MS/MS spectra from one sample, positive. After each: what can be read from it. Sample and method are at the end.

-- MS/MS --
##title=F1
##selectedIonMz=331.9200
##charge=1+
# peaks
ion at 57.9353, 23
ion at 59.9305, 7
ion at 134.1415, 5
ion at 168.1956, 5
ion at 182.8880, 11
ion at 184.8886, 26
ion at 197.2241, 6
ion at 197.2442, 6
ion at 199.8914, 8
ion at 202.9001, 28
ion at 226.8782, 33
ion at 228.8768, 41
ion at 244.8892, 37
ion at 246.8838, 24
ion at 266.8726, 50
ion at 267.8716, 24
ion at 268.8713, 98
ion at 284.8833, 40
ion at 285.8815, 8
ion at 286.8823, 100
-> Likely inorganic or metal-containing ion. Retention 712 s.

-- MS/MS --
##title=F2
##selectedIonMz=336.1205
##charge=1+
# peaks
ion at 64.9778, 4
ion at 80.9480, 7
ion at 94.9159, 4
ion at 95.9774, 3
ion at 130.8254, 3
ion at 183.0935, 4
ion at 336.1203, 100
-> Composition C18H19NNaO4+; not identified further. This ion alone may not settle the call. Retention 344 s.

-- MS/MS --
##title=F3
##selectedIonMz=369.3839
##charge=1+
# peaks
ion at 152.8520, 7
ion at 182.9031, 7
ion at 324.3255, 100 <C21H42NO+ (C2H7N lost)>
ion at 325.3294, 11
ion at 369.3850, 63 <C23H49N2O+ (precursor)>
-> Likely formula C23H48N2O ([M+H]+, ion C23H49N2O+). Retention 390 s.
Structure candidates for C23H48N2O [M+H]+, most likely first: Stearamidopropyl dimethylamine, CCCCCCCCCCCCCCCCCC(=O)NCCCN(C)C, p=41% | N-[3-(dimethylamino)propyl]-16-methylheptadecanamide, CC(C)CCCCCCCCCCCCCCC(=O)NCCCN(C)C, p=27% | N-[1-(dimethylamino)propan-2-yl]octadecanamide, CCCCCCCCCCCCCCCCCC(=O)NC(C)CN(C)C, p=5% | something else, p=27%

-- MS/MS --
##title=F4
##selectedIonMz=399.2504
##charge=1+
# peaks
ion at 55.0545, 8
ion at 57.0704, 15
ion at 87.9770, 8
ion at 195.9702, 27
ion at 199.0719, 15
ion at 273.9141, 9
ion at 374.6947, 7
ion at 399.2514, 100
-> Composition C18H40O7P+; not identified further. Retention 525 s.

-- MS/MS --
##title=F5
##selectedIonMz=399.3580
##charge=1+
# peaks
ion at 55.9160, 4
ion at 57.0703, 5 <C4H9+>
ion at 75.0352, 4
ion at 90.0913, 8 <C4H12NO+>
ion at 97.0555, 5
ion at 148.8512, 5
ion at 174.1180, 5
ion at 232.0054, 4
ion at 296.2946, 100 <C19H38NO+>
ion at 297.2973, 11
ion at 310.3094, 48 <C20H40NO+ (C3H7NO2 lost)>
ion at 311.2943, 27 <C20H39O2+ (C3H8N2O lost)>
ion at 327.2518, 5
ion at 333.2392, 5
ion at 380.3127, 5
-> Likely formula C23H46N2O3 ([M+H]+, ion C23H47N2O3+). Retention 373 s.
Structure candidates for C23H46N2O3 [M+H]+, most likely first: pendecamaine, CCCCCCCCCCCCCCCC(=O)NCCC[N+](C)(C)CC(=O)[O-], p=39% | something else, p=61%

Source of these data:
Organism: Rattus
MS platform: Q Exactive
Preparation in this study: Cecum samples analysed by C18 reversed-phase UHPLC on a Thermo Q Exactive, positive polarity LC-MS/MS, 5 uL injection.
Sample metadata: material: standard mix; method: C18 reversed-phase UHPLC, Q Exactive, positive mode; run type: standard
Study: SEED - Rat Cecum
Keywords: SEED, CMI, rat, cecum
